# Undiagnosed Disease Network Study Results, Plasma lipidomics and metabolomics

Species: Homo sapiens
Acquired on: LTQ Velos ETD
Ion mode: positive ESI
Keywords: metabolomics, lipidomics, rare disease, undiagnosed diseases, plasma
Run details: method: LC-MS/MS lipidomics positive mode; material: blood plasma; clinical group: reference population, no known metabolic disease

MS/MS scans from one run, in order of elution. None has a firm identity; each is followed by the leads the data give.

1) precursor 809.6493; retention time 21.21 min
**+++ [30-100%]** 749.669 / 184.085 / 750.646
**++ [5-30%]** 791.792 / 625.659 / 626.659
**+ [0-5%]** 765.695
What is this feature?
Best ion formula, uncertain: C47H90N2O6P+. This scan alone may not settle the call.

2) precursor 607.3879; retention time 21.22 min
**+++ [30-100%]** 495.264 [C30H40O4P+]
**++ [5-30%]** 551.327 [C34H48O4P+ loss of C4H8] / 439.202 [C26H32O4P+]
**+ [0-5%]** 383.140 / 607.391 [precursor]
Best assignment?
Likely formula C38H55O4P ([M+H]+, ion C38H56O4P+). Class: Organic phosphoric acids and derivatives. (p = 0.88).
Ranked candidates for C38H55O4P [M+H]+: CC(C)(C)c1ccc(OP(=O)(Oc2ccc(C(C)(C)C)cc2C(C)(C)C)Oc2ccc(C(C)(C)C)cc2C(C)(C)C)cc1 (in silico), p=0.16; (2-tert-butylphenyl) bis(2,4-ditert-butylphenyl) phosphate, CC(C)(C)c1ccc(OP(=O)(Oc2ccccc2C(C)(C)C)Oc2ccc(C(C)(C)C)cc2C(C)(C)C)c(C(C)(C)C)c1, p=0.04; none of these, p=0.80

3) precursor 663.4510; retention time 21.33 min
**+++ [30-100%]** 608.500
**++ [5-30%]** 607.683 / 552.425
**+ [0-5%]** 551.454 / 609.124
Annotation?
Composition C42H64O4P+; not identified further. This scan alone may not settle the call. Some main peaks are unassigned, so the spectrum may be mixed.

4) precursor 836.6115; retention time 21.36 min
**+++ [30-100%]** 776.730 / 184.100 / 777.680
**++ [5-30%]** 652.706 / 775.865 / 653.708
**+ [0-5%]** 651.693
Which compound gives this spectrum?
Best ion formula, uncertain: C48H87NO8P+. This scan alone may not settle the call. Some main peaks are unassigned, so the spectrum may be mixed.

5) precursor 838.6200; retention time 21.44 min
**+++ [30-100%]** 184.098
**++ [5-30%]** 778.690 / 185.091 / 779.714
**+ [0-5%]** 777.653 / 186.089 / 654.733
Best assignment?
Best ion formula, uncertain: C48H87NO8P+. What was isolated is the M+2 isotope of that ion.

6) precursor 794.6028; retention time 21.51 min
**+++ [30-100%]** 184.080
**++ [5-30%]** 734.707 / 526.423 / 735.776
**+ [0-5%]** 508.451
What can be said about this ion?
Best ion formula, uncertain: C46H85NO7P+. Some main peaks are unassigned, so the spectrum may be mixed.

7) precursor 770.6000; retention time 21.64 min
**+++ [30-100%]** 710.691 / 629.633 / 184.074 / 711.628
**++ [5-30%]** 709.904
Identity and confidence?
Best ion formula, uncertain: C44H85NO7P+. This scan alone may not settle the call. Some main peaks are unassigned, so the spectrum may be mixed.

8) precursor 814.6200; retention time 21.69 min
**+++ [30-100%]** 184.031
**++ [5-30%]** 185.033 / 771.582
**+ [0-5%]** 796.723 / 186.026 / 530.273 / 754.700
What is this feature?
Tentatively the lipid PC 38:3 (C46H86NO8P, [M+H]+). What was isolated is the M+2 isotope of that ion. (p = 0.68)

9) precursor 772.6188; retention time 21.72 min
**+++ [30-100%]** 184.049
**++ [5-30%]** 631.614 [C39H84O3P+] / 630.627 / 185.032
**+ [0-5%]** 198.115 / 629.648
What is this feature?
Best ion formula, uncertain: C44H87NO7P+. This scan alone may not settle the call. (p = 0.79)

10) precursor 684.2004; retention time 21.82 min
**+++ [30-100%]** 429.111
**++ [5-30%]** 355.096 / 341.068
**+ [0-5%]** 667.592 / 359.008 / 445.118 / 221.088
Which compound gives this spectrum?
Reads as siloxane background ion. This scan alone may not settle the call. (p = 0.93)

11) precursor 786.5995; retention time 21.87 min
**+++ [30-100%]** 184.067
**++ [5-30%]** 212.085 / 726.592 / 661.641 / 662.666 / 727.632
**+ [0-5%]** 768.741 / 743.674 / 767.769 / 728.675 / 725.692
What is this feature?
Composition C44H85NO8P+; not identified further. This scan alone may not settle the call. Some main peaks are unassigned, so the spectrum may be mixed.

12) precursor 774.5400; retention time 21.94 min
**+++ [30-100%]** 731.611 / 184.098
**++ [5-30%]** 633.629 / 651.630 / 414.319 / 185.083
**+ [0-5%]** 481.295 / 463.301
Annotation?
Best ion formula, uncertain: C43H78NNaO7P+. This ion alone may not settle the call. Some main peaks are unassigned, so the spectrum may be mixed.

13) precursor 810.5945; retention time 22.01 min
**+++ [30-100%]** 146.982 [C2H5NaO4P+] / 184.073 / 627.530 [C39H72NaO4+] / 605.550 [C39H73O4+]
**++ [5-30%]** 751.521 [C41H77NaO8P+ loss of C3H9N] / 628.535 / 606.553 / 810.597 [precursor] / 752.528
**+ [0-5%]** 467.253 [C23H41NaO6P+] / 125.000 / 265.252
Annotation?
Composition C44H86NNaO8P+; not identified further. This scan alone may not settle the call. (p = 0.92)

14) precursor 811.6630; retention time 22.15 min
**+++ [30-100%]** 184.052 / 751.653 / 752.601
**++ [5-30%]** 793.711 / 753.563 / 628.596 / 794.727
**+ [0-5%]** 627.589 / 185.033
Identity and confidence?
Probably SM 42:3;O2, C47H91N2O6P, as [M+H]+. This scan alone may not settle the call. (p = 0.73)

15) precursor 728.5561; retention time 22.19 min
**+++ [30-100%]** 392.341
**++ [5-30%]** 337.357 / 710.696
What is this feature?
Composition C41H79NO7P+; not identified further. Class: Glycerophospholipids. This scan alone may not settle the call. (p = 0.97)
